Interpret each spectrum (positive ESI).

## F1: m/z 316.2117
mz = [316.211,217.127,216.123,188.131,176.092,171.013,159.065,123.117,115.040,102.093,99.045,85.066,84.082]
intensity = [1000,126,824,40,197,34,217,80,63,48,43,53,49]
Ion C16H30NO5+, likely [M+H]+ of C16H29NO5; structure open. A better scan would help confirm this. Retention 1.4 min.
Candidates for C16H29NO5 [M+H]+, with the chance of each: COC(=O)CCC(=O)OCCN1C(C)(C)CC(O)CC1(C)C 31%; C=C(CC(=O)OC)OOCCN1C(C)(C)CC(O)CC1(C)C 5%; COC(=O)CCC(=O)OCCN1C(C)(C)CCC(O)C1(C)C 3%; none of these 61%
Peak formulas, by exact mass: 84.082 = C5H10N+; 85.066 = C5H9O+; 123.117 = C9H15+; 159.065 = C7H11O4+; 176.092 = C7H14NO4+; 216.123 = C10H18NO4+; 316.211 = precursor

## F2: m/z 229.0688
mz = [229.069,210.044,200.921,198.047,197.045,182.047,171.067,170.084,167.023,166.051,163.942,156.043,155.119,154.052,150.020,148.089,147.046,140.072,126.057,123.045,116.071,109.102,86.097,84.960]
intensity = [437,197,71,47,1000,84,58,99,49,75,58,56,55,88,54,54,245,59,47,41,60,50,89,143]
Tentative composition C8H14NaO6+. The call may need more than this one scan. Retention 1.5 min.

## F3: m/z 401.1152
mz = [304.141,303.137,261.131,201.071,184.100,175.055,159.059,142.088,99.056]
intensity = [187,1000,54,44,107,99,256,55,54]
[M+H]+ of C13H25N2O8PS; best candidate, uncertain: S-acetylphosphopantotheine, CC(=O)SCCNC(=O)CCNC(=O)C(O)C(C)(C)COP(=O)(O)O. Likely class: Carboxylic acids and derivatives. Retention 1.4 min.
Candidates for C13H25N2O8PS [M+H]+, with the chance of each: S-acetylphosphopantotheine, CC(=O)SCCNC(=O)CCNC(=O)C(O)C(C)(C)COP(=O)(O)O 68%; none of these 32%
Peak formulas, by exact mass: 99.056 = C4H7N2O+; 159.059 = C6H11N2OS+; 184.100 = C12H12N2+•; 303.137 = C13H23N2O4S+ (H3PO4 lost)

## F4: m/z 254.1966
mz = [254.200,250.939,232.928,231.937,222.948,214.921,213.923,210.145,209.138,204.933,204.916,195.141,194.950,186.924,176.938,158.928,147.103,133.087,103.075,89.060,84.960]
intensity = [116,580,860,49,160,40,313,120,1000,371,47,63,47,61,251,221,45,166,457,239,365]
Tentative composition C11H28NO5+. A better scan would help confirm this. Much of the strong signal is not assigned to this ion. Retention 1.3 min.

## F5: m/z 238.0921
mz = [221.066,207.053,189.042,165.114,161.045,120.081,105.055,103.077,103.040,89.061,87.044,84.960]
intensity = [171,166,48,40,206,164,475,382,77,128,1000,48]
Ion C8H16NO7+, likely [M+NH4]+ of C8H12O7; structure open. Retention 1.4 min.
Peak formulas, by exact mass: 87.044 = C4H7O2+; 103.040 = C4H7O3+; 105.055 = C4H9O3+; 161.045 = C6H9O5+ (C2H7NO2 lost); 221.066 = C8H13O7+ (NH3 lost)

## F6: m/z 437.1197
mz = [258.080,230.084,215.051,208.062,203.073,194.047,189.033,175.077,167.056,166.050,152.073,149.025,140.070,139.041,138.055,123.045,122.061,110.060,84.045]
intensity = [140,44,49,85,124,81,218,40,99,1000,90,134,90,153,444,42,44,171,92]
Small ions: 110.060 C6H8NO+, 84.045 C4H6NO+. Retention 1.4 min.

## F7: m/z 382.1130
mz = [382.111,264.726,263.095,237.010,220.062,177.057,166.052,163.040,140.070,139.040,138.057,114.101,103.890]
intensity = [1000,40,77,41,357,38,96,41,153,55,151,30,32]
Tentative composition C15H21NNaO9+. This ion alone may not settle the call. Retention 1.5 min.
Peak formulas, by exact mass: 139.040 = C8H6NNa+•; 140.070 = C7H10NO2+; 177.057 = C13H7N+•; 220.062 = C11H10NO4+; 382.111 = precursor

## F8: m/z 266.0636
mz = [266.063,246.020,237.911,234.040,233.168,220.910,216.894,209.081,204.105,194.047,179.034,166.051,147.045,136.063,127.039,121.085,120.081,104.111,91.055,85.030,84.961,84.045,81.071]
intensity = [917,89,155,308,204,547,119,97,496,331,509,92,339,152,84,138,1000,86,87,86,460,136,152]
Tentative composition C10H13NNaO6+. This ion alone may not settle the call. Retention 1.5 min.

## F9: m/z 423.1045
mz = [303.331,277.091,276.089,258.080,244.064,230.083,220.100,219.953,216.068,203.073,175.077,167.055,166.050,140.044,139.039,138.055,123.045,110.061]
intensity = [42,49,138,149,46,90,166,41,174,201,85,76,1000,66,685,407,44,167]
[2M+H]+ of C9H9NO5; best candidate, uncertain: DIMBOA, COc1ccc2c(c1)OC(O)C(=O)N2O. This ion alone may not settle the call. Retention 1.5 min.
Peak formulas, by exact mass: 138.055 = C7H8NO2+; 139.039 = C7H7O3+; 166.050 = C8H8NO3+; 203.073 = C15H9N+•; 216.068 = C15H8N2+•; 220.100 = C15H12N2+•; 258.080 = C17H10N2O+•; 276.089 = C17H12N2O2+•

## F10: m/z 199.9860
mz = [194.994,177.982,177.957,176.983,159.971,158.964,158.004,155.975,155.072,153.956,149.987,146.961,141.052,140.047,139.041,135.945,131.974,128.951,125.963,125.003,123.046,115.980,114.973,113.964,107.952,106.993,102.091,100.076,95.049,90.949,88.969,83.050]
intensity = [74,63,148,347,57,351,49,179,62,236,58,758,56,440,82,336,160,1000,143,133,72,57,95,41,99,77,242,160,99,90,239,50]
Likely inorganic or metal-containing ion. Retention 1.4 min.

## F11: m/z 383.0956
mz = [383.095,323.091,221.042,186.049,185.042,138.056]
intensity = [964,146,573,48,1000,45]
Ion C15H20NaO10+, likely [M+Na]+ of C15H20O10; structure open. Retention 1.4 min.
Candidates for C15H20O10 [M+Na]+, with the chance of each: Benzoic acid + 1O, 2MeO, O-Hex, COc1cc(C(=O)OC2OC(CO)C(O)C(O)C2O)cc(OC)c1O 7%; Glucosyringic acid, COc1cc(C(=O)O)cc(OC)c1OC1OC(CO)C(O)C(O)C1O 5%; none of these 88%
Peak formulas, by exact mass: 185.042 = C6H10NaO5+; 221.042 = C9H10NaO5+; 383.095 = precursor

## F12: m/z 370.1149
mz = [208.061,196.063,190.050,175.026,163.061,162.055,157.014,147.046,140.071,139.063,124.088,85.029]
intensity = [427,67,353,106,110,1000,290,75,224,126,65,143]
Ion C16H20NO9+, likely [M+H]+ of C16H19NO9; structure open. Retention 1.4 min.
Peak formulas, by exact mass: 85.029 = C4H5O2+; 139.063 = C7H9NO2+•; 140.071 = C7H10NO2+; 157.014 = C6H5O5+; 162.055 = C9H8NO2+; 175.026 = C9H5NO3+•; 190.050 = C10H8NO3+; 208.061 = C10H10NO4+

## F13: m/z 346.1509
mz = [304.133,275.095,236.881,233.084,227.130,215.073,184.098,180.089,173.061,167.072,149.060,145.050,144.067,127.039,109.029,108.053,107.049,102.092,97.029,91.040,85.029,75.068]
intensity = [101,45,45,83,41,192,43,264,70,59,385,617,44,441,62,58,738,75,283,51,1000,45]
Tentatively O=C(O)CCc1ccc(OC2OC(CO)C(O)C(O)C2O)cc1 or a related isomer (C15H20O8, [M+NH4]+). Likely class: Organooxygen compounds. Retention 1.4 min.
Candidates for C15H20O8 [M+NH4]+, with the chance of each: O=C(O)CCc1ccc(OC2OC(CO)C(O)C(O)C2O)cc1 58%; COC(=O)Cc1ccc(OC2OC(CO)C(O)C(O)C2O)cc1 11%; Dihydromelilotoside, O=C(O)CCc1ccccc1OC1OC(CO)C(O)C(O)C1O 4%; none of these 27%
Peak formulas, by exact mass: 85.029 = C4H5O2+; 91.040 = C3H7O3+; 97.029 = C5H5O2+; 107.049 = C7H7O+; 127.039 = C6H7O3+; 145.050 = C6H9O4+; 149.060 = C9H9O2+

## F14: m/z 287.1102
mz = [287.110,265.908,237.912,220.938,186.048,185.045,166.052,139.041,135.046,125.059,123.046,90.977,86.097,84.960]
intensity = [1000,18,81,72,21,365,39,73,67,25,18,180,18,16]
Tentative composition C11H20NaO7+. A better scan would help confirm this. Retention 1.5 min.

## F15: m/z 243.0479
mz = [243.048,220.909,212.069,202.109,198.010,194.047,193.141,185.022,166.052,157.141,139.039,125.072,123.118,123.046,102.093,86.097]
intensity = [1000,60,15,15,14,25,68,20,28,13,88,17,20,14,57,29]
Unknown. Retention 1.4 min.

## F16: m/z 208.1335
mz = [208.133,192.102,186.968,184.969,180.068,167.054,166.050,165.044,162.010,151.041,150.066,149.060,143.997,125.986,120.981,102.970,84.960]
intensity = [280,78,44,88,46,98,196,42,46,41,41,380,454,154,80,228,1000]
Tentative composition C12H18NO2+. Much of the strong signal is not assigned to this ion. Retention 1.5 min.

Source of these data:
Organism: Zea mays with Bacillus subtilis
MS platform: Q-Exactive
Preparation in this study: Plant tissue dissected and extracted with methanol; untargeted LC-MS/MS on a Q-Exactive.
Treatment: Bacillus subtilis inoculation
Extract: methanol
Material: corn plant tissue
Data set: Corn-Bacillus Interaction V
Tags: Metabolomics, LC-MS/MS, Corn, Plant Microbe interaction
